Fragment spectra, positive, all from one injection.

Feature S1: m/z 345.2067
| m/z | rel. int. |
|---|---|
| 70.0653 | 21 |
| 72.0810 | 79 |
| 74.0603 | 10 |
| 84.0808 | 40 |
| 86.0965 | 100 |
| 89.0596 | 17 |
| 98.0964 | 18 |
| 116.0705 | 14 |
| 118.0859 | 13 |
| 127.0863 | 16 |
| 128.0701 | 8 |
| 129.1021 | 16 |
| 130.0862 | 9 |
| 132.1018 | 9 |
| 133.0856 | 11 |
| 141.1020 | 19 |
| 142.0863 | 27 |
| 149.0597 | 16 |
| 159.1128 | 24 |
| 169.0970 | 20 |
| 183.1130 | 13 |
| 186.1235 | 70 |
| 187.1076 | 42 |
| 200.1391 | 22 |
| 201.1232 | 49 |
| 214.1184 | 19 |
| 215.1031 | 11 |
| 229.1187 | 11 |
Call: Low-mass fragments fit 118.0859 C5H12NO2+, 116.0705 C5H10NO2+, 98.0964 C6H12N+, 89.0596 C4H9O2+, 86.0965 C5H12N+, 84.0808 C5H10N+, 74.0603 C3H8NO+, 72.0810 C4H10N+, 70.0653 C4H8N+. Formula: undetermined. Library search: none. RT 1.8 min.

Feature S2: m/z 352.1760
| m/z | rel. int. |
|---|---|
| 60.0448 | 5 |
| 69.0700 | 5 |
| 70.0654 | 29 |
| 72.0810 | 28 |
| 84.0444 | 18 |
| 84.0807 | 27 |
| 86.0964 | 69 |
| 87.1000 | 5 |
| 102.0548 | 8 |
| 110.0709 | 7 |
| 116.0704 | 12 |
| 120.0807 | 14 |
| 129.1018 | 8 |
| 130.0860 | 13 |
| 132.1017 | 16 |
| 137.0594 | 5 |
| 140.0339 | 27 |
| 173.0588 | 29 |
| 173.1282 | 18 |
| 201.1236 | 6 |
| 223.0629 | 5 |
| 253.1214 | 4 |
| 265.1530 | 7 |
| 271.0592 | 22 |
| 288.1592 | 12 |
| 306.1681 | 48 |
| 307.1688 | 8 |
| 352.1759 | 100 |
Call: Likely metal adduct ion. (p = 0.52). RT 2.2 min.

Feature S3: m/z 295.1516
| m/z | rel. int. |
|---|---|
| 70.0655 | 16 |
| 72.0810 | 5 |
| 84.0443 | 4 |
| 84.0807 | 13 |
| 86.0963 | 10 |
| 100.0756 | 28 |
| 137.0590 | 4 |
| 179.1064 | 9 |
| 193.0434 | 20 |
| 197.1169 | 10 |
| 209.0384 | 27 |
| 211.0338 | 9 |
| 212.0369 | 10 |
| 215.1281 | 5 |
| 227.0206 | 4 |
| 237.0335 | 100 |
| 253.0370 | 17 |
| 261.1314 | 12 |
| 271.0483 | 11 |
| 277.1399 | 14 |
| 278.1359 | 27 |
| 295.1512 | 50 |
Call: Precursor loses H2O to 277.1399. Low-mass fragments fit 86.0963 C5H12N+, 84.0807 C5H10N+, 70.0655 C4H8N+. Formula: undetermined. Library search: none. RT 2.2 min.

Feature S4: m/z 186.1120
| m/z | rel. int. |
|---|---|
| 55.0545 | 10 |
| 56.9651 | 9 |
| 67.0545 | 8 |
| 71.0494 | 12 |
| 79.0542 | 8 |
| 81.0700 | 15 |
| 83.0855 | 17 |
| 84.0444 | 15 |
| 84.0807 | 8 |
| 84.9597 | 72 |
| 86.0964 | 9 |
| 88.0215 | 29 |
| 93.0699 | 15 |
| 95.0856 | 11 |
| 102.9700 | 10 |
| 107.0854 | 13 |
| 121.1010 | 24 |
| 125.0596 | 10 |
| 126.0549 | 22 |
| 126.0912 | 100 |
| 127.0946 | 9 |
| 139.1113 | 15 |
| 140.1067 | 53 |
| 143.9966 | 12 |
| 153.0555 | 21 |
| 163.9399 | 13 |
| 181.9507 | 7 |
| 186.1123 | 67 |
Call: Likely formula C9H15NO3 ([M+H]+, ion C9H16NO3+). (p = 0.79). RT 2.2 min.
Fragment ions: m/z 55.0545 C4H7+; m/z 67.0545 C5H7+; m/z 71.0494 C4H7O+; m/z 79.0542 C6H7+; m/z 81.0700 C6H9+; m/z 83.0855 C6H11+; m/z 84.0444 C4H6NO+; m/z 84.0807 C5H10N+; m/z 86.0964 C5H12N+; m/z 93.0699 C7H9+; m/z 95.0856 C7H11+; m/z 107.0854 C8H11+; m/z 125.0596 C7H9O2+; m/z 126.0549 C6H8NO2+; m/z 126.0912 C7H12NO+; m/z 140.1067 C8H14NO+; m/z 186.1123 C9H16NO3+ precursor

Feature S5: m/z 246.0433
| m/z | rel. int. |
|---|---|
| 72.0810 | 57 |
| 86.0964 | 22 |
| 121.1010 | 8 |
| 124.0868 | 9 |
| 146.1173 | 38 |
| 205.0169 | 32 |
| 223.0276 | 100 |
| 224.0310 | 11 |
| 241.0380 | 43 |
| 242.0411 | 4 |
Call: Low-mass fragments fit 72.0810 C4H10N+. Formula: undetermined. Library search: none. RT 2.3 min.

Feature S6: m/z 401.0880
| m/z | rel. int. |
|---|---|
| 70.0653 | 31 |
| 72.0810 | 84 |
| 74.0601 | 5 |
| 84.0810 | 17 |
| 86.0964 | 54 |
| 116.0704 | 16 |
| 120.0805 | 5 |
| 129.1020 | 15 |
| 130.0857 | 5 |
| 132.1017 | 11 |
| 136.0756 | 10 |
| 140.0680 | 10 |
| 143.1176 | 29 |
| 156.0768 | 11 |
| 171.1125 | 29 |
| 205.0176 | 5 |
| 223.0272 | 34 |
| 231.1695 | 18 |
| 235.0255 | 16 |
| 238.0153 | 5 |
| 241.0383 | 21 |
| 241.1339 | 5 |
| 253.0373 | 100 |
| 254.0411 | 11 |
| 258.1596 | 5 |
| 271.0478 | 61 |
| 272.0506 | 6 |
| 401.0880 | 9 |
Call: Low-mass fragments fit 116.0704 C5H10NO2+, 86.0964 C5H12N+, 84.0810 C5H10N+, 74.0601 C3H8NO+, 72.0810 C4H10N+, 70.0653 C4H8N+. Candidate ion formulas, none certain: C18H17ClF3N2O3+, score 0.19. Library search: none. RT 2.3 min.

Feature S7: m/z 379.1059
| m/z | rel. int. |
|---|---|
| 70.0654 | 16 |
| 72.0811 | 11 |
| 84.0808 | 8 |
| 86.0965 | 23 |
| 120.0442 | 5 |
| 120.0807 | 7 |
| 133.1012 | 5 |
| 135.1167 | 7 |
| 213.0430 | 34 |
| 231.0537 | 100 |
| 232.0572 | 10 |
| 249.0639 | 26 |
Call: Low-mass fragments fit 135.1167 C10H15+, 120.0807 C8H10N+, 86.0965 C5H12N+, 84.0808 C5H10N+, 72.0811 C4H10N+, 70.0654 C4H8N+. Candidate ion formulas, none certain: C16H19N4O5S+, score 0.29. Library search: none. RT 2.3 min.

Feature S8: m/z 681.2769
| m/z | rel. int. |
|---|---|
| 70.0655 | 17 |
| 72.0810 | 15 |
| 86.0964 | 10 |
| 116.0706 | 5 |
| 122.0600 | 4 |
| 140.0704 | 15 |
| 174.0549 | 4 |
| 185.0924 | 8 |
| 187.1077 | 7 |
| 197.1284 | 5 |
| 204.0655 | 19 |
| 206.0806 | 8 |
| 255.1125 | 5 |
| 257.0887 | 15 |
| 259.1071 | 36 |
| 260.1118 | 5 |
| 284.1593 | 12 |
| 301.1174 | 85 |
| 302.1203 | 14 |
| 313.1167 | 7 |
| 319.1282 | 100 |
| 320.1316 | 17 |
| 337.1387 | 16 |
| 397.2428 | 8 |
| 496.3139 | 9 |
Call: Low-mass fragments fit 86.0964 C5H12N+, 72.0810 C4H10N+, 70.0655 C4H8N+. Formula: undetermined. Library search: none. RT 2.4 min.

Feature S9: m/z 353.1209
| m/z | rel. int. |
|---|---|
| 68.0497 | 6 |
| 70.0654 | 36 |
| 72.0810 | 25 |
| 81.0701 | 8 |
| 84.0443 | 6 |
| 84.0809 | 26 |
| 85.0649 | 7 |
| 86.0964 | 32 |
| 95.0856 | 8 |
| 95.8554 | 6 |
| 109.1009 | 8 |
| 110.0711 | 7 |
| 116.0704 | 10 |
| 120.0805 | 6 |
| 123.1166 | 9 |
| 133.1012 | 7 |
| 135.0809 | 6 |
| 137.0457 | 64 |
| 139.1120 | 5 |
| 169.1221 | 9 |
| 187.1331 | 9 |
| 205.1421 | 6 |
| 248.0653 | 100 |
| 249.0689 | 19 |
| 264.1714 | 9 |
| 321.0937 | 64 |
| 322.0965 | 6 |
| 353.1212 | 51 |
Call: Precursor loses CH4O to 321.0937. Low-mass fragments fit 135.0809 C9H11O+, 133.1012 C10H13+, 123.1166 C9H15+, 120.0805 C8H10N+, 116.0704 C5H10NO2+, 109.1009 C8H13+, 95.0856 C7H11+, 86.0964 C5H12N+, 84.0809 C5H10N+, 84.0443 C4H6NO+, 81.0701 C6H9+, 72.0810 C4H10N+, 70.0654 C4H8N+, 68.0497 C4H6N+. Formula: undetermined. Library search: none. RT 2.5 min.

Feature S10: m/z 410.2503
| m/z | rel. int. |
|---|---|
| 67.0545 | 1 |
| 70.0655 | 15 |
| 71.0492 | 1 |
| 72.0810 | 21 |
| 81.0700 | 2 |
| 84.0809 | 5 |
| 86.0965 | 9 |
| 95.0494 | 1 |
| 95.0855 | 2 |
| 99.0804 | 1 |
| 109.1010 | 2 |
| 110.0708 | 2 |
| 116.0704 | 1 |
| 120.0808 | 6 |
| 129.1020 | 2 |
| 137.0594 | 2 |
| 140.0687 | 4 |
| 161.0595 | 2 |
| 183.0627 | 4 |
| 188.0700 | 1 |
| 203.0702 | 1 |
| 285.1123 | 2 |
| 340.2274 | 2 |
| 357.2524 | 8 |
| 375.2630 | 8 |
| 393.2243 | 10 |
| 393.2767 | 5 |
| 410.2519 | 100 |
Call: Precursor loses NH3 to 393.2243. Low-mass fragments fit 120.0808 C8H10N+, 116.0704 C5H10NO2+, 109.1010 C8H13+, 95.0855 C7H11+, 86.0965 C5H12N+, 84.0809 C5H10N+, 81.0700 C6H9+, 72.0810 C4H10N+, 70.0655 C4H8N+, 67.0545 C5H7+. Candidate ion formulas, none certain: C20H37NNaO6+, score 0.10. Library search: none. RT 2.6 min.

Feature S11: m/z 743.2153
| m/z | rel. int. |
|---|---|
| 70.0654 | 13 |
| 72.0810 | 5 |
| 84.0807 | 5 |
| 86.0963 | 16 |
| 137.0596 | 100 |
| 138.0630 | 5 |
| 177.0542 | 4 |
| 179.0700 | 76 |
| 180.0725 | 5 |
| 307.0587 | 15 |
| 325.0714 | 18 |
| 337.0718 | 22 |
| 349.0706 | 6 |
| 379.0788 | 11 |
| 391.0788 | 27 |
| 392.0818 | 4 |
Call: Low-mass fragments fit 86.0963 C5H12N+, 70.0654 C4H8N+. Formula: undetermined. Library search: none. RT 2.7 min.

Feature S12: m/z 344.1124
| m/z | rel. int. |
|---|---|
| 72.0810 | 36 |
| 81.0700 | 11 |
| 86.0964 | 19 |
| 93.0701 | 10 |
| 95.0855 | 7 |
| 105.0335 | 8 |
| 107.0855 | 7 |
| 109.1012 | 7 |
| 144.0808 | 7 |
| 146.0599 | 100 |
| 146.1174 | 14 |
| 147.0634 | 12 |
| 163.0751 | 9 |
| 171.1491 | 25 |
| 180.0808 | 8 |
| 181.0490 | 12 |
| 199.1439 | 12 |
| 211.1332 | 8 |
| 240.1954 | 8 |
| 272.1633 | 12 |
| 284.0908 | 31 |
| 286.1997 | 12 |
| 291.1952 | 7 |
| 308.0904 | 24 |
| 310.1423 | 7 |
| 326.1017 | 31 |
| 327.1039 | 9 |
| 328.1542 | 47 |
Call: Precursor loses H2O to 326.1017, 2 H2O to 308.0904, C2H4O2 to 284.0908. Low-mass fragments fit 144.0808 C10H10N+, 109.1012 C8H13+, 107.0855 C8H11+, 95.0855 C7H11+, 93.0701 C7H9+, 86.0964 C5H12N+, 81.0700 C6H9+, 72.0810 C4H10N+. Formula: undetermined. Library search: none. RT 2.7 min.

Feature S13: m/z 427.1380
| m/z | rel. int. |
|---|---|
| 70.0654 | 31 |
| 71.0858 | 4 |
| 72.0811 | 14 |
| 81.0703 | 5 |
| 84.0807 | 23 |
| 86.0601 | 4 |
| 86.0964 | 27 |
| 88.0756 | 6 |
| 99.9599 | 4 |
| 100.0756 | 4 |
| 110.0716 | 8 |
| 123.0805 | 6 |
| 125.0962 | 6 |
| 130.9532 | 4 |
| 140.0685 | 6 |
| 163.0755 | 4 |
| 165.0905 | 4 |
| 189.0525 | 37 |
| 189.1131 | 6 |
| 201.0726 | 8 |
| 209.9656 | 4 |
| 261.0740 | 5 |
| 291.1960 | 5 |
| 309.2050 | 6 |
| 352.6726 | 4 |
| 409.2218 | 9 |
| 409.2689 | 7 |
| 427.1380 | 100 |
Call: Low-mass fragments fit 88.0756 C4H10NO+, 86.0964 C5H12N+, 86.0601 C4H8NO+, 84.0807 C5H10N+, 81.0703 C6H9+, 72.0811 C4H10N+, 71.0858 C5H11+, 70.0654 C4H8N+. Formula: undetermined. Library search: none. RT 2.8 min.

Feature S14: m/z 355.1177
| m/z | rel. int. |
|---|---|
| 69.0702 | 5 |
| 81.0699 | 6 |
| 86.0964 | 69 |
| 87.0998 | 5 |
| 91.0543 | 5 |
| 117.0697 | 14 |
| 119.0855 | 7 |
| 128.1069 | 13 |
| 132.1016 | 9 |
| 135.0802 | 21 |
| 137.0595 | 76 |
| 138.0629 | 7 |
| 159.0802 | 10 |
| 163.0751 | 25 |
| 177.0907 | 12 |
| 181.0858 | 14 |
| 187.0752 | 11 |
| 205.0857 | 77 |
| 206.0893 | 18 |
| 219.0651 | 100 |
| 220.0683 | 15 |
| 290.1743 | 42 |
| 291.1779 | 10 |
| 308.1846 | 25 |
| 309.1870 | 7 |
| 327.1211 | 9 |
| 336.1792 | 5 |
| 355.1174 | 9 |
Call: Low-mass fragments fit 119.0855 C9H11+, 117.0697 C9H9+, 86.0964 C5H12N+, 81.0699 C6H9+. Formula: undetermined. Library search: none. RT 3.0 min.

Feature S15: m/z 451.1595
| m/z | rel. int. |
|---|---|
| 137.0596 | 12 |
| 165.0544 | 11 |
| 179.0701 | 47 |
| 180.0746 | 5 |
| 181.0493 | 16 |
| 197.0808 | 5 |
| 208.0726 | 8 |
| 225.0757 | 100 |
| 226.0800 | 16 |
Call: Likely formula C22H26O10 ([M+H]+, ion C22H27O10+). (p = 0.74). RT 3.0 min.
Ranked candidates for C22H26O10 [M+H]+: COc1cc(C(=O)C(CO)Oc2c(OC)cc(C(=O)CCO)cc2OC)cc(OC)c1O (in silico) (0.12); COc1cc(C(=O)CC(O)Oc2c(OC)cc(C(=O)CCO)cc2OC)cc(OC)c1O (0.03); other (0.85)
Fragment ions: m/z 137.0596 C8H9O2+; m/z 165.0544 C9H9O3+; m/z 179.0701 C10H11O3+; m/z 181.0493 C9H9O4+; m/z 197.0808 C10H13O4+; m/z 225.0757 C11H13O5+

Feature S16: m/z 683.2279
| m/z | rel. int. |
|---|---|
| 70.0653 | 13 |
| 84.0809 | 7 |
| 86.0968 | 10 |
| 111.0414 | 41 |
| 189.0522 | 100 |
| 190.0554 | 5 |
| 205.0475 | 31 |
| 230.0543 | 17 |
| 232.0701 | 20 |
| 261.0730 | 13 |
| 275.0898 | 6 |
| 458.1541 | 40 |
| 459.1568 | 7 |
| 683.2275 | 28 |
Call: Low-mass fragments fit 86.0968 C5H12N+, 84.0809 C5H10N+, 70.0653 C4H8N+. Formula: undetermined. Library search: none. RT 3.0 min.

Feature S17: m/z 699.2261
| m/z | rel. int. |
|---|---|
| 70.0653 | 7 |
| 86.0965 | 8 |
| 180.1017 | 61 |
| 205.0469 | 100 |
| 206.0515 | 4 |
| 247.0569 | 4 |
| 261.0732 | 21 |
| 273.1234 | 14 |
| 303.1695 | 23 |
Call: Best ion formula, uncertain: C33H40NaO15+. Another ion of the same compound would help confirm this. (p = 0.72). RT 3.3 min.
Fragment ions: m/z 205.0469 C9H10NaO4+; m/z 247.0569 C11H12NaO5+; m/z 261.0732 C12H14NaO5+; m/z 273.1234 C18H18NaO+; m/z 303.1695 C20H24NaO+

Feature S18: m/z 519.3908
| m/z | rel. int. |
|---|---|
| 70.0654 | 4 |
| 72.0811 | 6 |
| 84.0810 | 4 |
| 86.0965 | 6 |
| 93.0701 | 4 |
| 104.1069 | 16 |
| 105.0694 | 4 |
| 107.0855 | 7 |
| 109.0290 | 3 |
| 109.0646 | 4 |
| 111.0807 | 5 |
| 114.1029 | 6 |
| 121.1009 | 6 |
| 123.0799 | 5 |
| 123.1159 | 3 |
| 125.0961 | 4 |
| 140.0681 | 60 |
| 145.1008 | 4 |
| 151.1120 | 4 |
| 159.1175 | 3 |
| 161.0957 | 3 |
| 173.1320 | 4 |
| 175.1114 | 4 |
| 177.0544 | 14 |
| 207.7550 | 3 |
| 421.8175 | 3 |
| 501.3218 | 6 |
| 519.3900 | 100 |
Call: Low-mass fragments fit 173.1320 C13H17+, 159.1175 C12H15+, 145.1008 C11H13+, 121.1009 C9H13+, 109.0290 C6H5O2+, 107.0855 C8H11+, 105.0694 C8H9+, 104.1069 C5H14NO+, 93.0701 C7H9+, 86.0965 C5H12N+, 84.0810 C5H10N+, 72.0811 C4H10N+, 70.0654 C4H8N+. Formula: undetermined. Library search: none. RT 3.3 min.

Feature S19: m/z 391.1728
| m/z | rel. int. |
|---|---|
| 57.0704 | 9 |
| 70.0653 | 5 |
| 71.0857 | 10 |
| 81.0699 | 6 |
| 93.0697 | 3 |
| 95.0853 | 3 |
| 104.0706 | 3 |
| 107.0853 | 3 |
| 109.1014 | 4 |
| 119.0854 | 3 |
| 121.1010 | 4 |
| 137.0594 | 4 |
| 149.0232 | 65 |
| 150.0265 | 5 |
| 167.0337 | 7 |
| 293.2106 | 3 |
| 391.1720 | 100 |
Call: Best ion formula, uncertain: C19H28NaO7+. Another ion of the same compound would help confirm this. (p = 0.69). RT 3.4 min.
Fragment ions: m/z 57.0704 C4H9+; m/z 71.0857 C5H11+; m/z 81.0699 C6H9+; m/z 93.0697 C7H9+; m/z 95.0853 C7H11+; m/z 107.0853 C8H11+; m/z 109.1014 C8H13+; m/z 119.0854 C9H11+; m/z 121.1010 C9H13+; m/z 137.0594 C8H9O2+; m/z 149.0232 C8H5O3+; m/z 167.0337 C8H7O4+; m/z 391.1720 C19H28NaO7+ precursor

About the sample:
Source: Mus musculus
Mass spectrometer: Q Exactive
Preparation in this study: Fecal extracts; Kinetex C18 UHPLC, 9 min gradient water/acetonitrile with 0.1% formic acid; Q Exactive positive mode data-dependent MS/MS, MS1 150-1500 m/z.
This injection: strain: C57BL/6N; method: C18 UHPLC, Q Exactive, positive mode; material: feces
Study: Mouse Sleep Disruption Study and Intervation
